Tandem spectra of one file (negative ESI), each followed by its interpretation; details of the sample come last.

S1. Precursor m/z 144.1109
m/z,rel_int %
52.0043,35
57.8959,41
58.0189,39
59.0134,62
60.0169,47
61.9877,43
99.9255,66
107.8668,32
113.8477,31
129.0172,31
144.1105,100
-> Ion formula probably C8H15O2-. What was isolated is the M+1 isotope of that ion. RT = 0.2 min Collision energy 35.

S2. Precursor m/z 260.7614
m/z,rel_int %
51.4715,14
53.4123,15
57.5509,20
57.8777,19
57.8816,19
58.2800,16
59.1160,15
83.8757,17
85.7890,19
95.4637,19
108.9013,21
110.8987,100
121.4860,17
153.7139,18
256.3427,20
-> Likely inorganic or metal-containing ion. A better scan would help confirm this. RT = 0.2 min Collision energy 35.

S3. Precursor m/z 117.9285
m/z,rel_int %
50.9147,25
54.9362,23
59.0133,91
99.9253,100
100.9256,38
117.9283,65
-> Likely inorganic or metal-containing ion. RT = 0.1 min Collision energy 35.

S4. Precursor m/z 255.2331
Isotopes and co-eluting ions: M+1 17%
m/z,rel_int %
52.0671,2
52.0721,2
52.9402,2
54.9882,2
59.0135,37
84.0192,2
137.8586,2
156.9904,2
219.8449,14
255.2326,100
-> Ion C16H31O2-, likely [M-H]- of C16H32O2; structure open. A better scan would help confirm this. RT = 0.1 min Collision energy 35.

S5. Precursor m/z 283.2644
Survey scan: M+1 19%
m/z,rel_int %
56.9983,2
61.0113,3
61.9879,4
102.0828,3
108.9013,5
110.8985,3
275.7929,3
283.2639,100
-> Ion formula probably C18H35O2-. RT = 0.1 min Collision energy 35.

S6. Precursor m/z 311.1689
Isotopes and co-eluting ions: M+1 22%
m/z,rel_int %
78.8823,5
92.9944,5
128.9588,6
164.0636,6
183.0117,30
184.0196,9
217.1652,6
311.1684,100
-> Ion formula probably C17H27O3S-. RT = 0.1 min Collision energy 35.
Chance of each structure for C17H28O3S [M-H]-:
  4-undecan-3-ylbenzenesulfonic acid, CCCCCCCCC(CC)c1ccc(S(=O)(=O)O)cc1 22%
  4-undecylbenzenesulfonic acid, CCCCCCCCCCCc1ccc(S(=O)(=O)O)cc1 10%
  4-undecan-2-ylbenzenesulfonic acid, CCCCCCCCCC(C)c1ccc(S(=O)(=O)O)cc1 4%
  C11-LAS, CCCCCCC(CCCC)c1ccc(S(=O)(=O)O)cc1 4%
  other 60%

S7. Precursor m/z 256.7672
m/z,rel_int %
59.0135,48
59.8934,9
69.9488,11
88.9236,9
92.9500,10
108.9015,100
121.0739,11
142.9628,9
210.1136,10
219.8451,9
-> Likely inorganic or metal-containing ion. A better scan would help confirm this. The spectrum may be mixed. RT = 0.2 min Collision energy 35.

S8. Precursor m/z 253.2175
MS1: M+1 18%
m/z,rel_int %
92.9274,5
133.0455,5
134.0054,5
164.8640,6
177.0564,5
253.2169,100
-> Ion formula probably C16H29O2-. RT = 0.0 min Collision energy 35.

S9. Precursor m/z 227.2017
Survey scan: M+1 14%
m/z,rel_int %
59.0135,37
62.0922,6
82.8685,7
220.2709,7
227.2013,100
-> Ion C14H27O2-, likely [M-H]- of C14H28O2; structure open. RT = 0.0 min Collision energy 35.
Chance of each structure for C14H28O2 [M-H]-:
  Dodecyl acetate, CCCCCCCCCCCCOC(C)=O 25%
  dodecan-6-yl acetate, CCCCCCC(CCCCC)OC(C)=O 3%
  other 72%

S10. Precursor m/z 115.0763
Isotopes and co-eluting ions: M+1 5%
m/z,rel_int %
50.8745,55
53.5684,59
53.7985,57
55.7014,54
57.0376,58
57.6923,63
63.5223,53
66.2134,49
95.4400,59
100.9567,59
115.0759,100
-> Composition C6H11O2-; not identified further. A better scan would help confirm this. Some main peaks are unassigned, so the spectrum may be mixed. RT = 0.1 min Collision energy 35.

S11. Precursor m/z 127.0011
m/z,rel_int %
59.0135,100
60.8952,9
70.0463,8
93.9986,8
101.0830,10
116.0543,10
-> No formula scored well. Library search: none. RT = 0.2 min Collision energy 35.

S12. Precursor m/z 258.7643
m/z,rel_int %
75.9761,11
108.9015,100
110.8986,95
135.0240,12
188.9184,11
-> Likely inorganic or metal-containing ion. RT = 0.2 min Collision energy 35.

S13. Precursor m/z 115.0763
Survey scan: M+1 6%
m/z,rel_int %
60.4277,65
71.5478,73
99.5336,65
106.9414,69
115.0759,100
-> Ion formula probably C6H11O2-. A better scan would help confirm this. Some main peaks are unassigned, so the spectrum may be mixed. RT = 0.2 min Collision energy 35.

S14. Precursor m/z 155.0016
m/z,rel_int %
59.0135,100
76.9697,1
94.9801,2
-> Ion formula probably C3H7O5S-. The call may need more than this one scan. RT = 0.1 min Collision energy 35.
Chance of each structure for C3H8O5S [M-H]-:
  LLQ, O=S(=O)(O)CC(O)CO 45%
  2,2-dihydroxypropane-1-sulfonic acid, CC(O)(O)CS(=O)(=O)O 3%
  other 52%

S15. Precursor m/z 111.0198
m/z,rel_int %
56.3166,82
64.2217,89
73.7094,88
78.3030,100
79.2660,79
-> Ion formula probably C4H3N2O2-. A better scan would help confirm this. Some main peaks are unassigned, so the spectrum may be mixed. The spectrum may be mixed. RT = 0.1 min Collision energy 35.

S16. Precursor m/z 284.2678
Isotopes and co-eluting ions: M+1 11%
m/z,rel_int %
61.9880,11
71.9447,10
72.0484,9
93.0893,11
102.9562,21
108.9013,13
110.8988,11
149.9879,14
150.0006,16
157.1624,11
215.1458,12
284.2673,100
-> Ion formula probably C18H35O2-. What was isolated is the M+1 isotope of that ion. RT = 0.2 min Collision energy 35.

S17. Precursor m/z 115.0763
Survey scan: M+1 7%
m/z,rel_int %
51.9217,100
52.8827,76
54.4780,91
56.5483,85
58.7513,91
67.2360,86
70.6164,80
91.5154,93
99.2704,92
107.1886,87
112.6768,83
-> Composition C6H11O2-; not identified further. A better scan would help confirm this. Some main peaks are unassigned, so the spectrum may be mixed. RT = 0.0 min Collision energy 35.

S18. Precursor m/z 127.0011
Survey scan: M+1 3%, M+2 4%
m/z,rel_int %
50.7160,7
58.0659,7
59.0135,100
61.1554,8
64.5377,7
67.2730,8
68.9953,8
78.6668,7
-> Ion formula probably C3H2F3O2-. Some main peaks are unassigned, so the spectrum may be mixed. RT = 0.1 min Collision energy 35.

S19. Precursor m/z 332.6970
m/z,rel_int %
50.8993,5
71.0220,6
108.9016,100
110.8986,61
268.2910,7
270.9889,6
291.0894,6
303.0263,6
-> Likely inorganic or metal-containing ion. RT = 0.1 min Collision energy 35.

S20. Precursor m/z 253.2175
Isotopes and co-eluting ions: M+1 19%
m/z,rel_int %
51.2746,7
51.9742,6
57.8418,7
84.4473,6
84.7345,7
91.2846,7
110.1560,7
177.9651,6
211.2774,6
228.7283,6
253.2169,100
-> Ion formula probably C16H29O2-. A better scan would help confirm this. RT = 0.2 min Collision energy 35.

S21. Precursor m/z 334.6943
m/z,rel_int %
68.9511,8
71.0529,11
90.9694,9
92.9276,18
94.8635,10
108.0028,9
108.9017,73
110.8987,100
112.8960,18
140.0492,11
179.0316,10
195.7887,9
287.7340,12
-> Likely inorganic or metal-containing ion. RT = 0.2 min Collision energy 35.

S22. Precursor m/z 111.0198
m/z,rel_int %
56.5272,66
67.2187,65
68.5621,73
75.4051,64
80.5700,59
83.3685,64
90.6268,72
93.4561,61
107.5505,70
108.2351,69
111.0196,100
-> Ion formula probably C4H3N2O2-. A better scan would help confirm this. Some main peaks are unassigned, so the spectrum may be mixed. The spectrum may be mixed. RT = 0.2 min Collision energy 35.

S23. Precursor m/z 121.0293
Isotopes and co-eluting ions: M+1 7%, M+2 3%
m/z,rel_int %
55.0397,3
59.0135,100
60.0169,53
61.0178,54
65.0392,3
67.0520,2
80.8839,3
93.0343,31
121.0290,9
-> Mass differences fit CO to 93.0343. Ion C7H5O2-, likely [M-H]- of C7H6O2; structure open. RT = 0.1 min Collision energy 35.

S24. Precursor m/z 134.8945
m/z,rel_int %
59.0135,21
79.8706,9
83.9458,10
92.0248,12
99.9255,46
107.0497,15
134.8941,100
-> No formula scored well. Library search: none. RT = 0.0 min Collision energy 35.

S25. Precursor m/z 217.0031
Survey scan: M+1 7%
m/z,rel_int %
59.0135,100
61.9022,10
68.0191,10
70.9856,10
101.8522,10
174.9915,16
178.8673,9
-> Mass differences fit C2H2O to 174.9915. No formula scored well. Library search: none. RT = 0.1 min Collision energy 35.

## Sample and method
Organism: Vibrio cholerae
Instrument: Thermo Fusion Orbitrap
Strain: N16961 background
Method: hilic neg
Material: bacterial cells
Sample: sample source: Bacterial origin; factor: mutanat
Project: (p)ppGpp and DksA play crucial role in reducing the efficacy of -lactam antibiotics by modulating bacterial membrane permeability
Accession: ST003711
